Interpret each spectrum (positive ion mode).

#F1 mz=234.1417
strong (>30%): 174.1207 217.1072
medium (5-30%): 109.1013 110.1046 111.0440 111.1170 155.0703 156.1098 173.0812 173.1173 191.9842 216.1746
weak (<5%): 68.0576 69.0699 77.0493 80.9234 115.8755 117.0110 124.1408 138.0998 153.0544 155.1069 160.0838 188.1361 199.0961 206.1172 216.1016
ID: Mass differences fit C2H4O2 to 174.1207. tR 869 s.

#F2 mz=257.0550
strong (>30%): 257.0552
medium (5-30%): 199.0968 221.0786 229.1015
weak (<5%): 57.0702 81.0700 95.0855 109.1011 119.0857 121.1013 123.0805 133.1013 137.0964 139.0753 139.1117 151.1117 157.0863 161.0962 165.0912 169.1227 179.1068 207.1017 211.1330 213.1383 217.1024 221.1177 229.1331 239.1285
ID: Mass differences fit HCl to 221.0786. Likely formula C10H15ClO4 ([M+Na]+, ion C10H15ClNaO4+). Another ion of the same compound would help confirm this. Estimated probability 0.89. tR 873 s.

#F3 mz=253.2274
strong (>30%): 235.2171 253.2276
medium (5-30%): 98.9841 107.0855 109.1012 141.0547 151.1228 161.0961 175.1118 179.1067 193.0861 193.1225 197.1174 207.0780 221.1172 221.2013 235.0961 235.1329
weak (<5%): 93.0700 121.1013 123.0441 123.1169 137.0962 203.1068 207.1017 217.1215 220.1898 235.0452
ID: Mass differences fit H2O to 235.2171. Tentative composition C15H29N2O+. Estimated probability 0.65. tR 796 s.

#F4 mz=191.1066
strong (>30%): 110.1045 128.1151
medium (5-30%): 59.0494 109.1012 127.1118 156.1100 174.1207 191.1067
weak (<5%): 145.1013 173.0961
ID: Composition C12H15O2+; not identified further. Another ion of the same compound would help confirm this. Some main peaks are unassigned, so the spectrum may be mixed. tR 797 s.

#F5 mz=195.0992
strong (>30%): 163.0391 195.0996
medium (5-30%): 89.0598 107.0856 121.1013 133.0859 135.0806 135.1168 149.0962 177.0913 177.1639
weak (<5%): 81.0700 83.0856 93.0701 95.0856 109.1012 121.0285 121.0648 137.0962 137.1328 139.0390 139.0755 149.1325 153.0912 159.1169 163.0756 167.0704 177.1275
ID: Composition C9H16NaO3+; not identified further. Another ion of the same compound would help confirm this. tR 806 s.

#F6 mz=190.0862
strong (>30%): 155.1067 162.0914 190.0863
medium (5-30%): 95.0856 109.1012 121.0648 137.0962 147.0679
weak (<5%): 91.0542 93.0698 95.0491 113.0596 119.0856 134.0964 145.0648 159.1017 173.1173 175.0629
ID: Mass differences fit CO to 162.0914. Composition C11H12NO2+; not identified further. tR 908 s.

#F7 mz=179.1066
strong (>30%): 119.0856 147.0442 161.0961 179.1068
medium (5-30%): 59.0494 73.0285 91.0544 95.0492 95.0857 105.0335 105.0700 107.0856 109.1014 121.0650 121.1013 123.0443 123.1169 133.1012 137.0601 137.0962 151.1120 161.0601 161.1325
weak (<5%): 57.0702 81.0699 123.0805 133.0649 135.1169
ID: Mass differences fit H2O to 161.0961, C2H2O to 137.0962, CH2O2 to 133.1012, C2H4O2 to 119.0856. Likely formula C11H14O2 ([M+H]+, ion C11H15O2+). Estimated probability 0.73. tR 898 s.

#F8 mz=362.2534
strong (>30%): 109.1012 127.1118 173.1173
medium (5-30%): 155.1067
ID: Tentative composition C18H36NO6+. Estimated probability 0.57. tR 798 s.

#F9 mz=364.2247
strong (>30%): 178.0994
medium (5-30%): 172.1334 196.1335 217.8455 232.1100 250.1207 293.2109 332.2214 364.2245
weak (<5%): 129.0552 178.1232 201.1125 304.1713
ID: Small ions: 172.1334 C9H18NO2+. Candidate ion formulas, none certain: C17H35NO5P+, score 0.15. tR 880 s.

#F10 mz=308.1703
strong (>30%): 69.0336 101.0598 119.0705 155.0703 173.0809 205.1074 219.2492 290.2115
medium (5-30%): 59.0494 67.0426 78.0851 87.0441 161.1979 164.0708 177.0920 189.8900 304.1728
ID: Likely formula C13H22O7 ([M+NH4]+, ion C13H26NO7+). Estimated probability 0.94. tR 865 s.
Ranked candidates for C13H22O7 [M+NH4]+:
  COC(=O)CC(C)OC(=O)CC(C)OC(=O)CC(C)O (0.46)
  none of these (0.54)

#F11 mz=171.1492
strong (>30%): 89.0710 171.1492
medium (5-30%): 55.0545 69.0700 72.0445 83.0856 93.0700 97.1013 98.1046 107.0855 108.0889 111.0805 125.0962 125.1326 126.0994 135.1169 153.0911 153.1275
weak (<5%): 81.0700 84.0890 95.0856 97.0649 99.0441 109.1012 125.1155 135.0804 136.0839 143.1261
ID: Likely formula C9H18N2O ([M+H]+, ion C9H19N2O+). Estimated probability 0.84. tR 810 s.

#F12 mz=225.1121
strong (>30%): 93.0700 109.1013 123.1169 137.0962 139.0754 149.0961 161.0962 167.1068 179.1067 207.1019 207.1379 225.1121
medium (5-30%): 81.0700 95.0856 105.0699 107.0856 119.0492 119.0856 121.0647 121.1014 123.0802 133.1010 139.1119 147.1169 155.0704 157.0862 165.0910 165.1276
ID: Mass differences fit H2O to 207.1019, CH2O2 to 179.1067, CH2O2 + H2O to 161.0962, C5H8O4 to 93.0700. Likely formula C12H16O4 ([M+H]+, ion C12H17O4+). Estimated probability 0.90. tR 897 s.

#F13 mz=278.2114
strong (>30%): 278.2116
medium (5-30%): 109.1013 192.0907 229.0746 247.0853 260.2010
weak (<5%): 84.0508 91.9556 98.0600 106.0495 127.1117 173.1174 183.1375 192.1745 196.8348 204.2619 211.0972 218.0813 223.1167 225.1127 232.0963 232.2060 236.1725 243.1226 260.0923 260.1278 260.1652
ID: Mass differences fit H2O to 260.2010, CH2O2 to 232.2060. Composition C17H28NO2+; not identified further. tR 799 s.

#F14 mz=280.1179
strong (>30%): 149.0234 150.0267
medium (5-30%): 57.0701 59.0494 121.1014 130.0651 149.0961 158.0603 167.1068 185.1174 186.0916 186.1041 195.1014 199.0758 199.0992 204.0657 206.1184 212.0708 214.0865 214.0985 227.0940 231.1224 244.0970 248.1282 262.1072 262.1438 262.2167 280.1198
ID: Mass differences fit H2O to 262.1072, 2 H2O to 244.0970. Tentative composition C14H18NO5+. Estimated probability 0.65. tR 836 s.

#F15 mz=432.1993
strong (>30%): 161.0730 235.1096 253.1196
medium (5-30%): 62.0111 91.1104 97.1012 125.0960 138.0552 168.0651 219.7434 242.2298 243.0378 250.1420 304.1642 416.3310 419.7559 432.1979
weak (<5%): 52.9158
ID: Small ions: 168.0651 C8H10NO3+, 138.0552 C7H8NO2+, 97.1012 C7H13+. tR 869 s.

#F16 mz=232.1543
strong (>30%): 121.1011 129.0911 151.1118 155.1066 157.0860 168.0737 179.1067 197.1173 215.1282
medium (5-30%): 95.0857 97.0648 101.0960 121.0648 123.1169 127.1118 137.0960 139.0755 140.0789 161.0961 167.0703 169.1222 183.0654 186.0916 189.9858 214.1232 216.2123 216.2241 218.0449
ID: Mass differences fit NH3 to 215.1282, H2O + NH3 to 197.1173. Likely formula C11H18O4 ([M+NH4]+, ion C11H22NO4+). Estimated probability 0.97. tR 857 s.

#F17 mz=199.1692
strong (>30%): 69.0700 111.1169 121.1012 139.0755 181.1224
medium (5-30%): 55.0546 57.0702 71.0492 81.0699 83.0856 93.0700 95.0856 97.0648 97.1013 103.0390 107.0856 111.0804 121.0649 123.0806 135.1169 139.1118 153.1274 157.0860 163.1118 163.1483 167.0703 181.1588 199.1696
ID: Mass differences fit 2 H2O to 163.1483. [M+H]+ of C12H22O2; best candidate, uncertain: 5-Dodecanolide, CCCCCCCC1CCCC(=O)O1. Estimated probability 0.57. tR 872 s.
Ranked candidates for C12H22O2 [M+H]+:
  5-Dodecanolide, CCCCCCCC1CCCC(=O)O1 (0.57)
  5,5-dibutyloxolan-2-one, CCCCC1(CCCC)CCC(=O)O1 (0.04)
  none of these (0.39)

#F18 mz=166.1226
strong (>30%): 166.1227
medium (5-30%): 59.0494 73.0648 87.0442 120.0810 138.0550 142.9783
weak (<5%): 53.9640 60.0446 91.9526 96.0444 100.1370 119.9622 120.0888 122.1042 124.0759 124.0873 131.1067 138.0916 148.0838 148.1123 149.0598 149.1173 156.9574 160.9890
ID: Mass differences fit H2O to 148.1123, C2H4 to 138.0916, C2H6O to 120.0810. Tentative composition C10H16NO+. tR 880 s.

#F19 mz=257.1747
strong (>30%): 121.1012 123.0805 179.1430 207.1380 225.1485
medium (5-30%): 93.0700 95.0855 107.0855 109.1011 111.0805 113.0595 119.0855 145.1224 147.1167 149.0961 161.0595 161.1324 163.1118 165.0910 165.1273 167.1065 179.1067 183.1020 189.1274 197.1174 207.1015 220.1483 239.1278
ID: Mass differences fit CH4O to 225.1485. Likely formula C14H24O4 ([M+H]+, ion C14H25O4+). Estimated probability 0.85. tR 814 s.

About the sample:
Listed for the study as a whole: Synechococcus, environmental samples
Acquired on: Q Exactive HF
Preparation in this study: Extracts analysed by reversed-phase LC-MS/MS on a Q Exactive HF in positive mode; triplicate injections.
Material: algae extract
Method: positive mode LC-MS/MS, Q Exactive HF
Data set: DOM Interlab-LCMS 2021 - Lab24
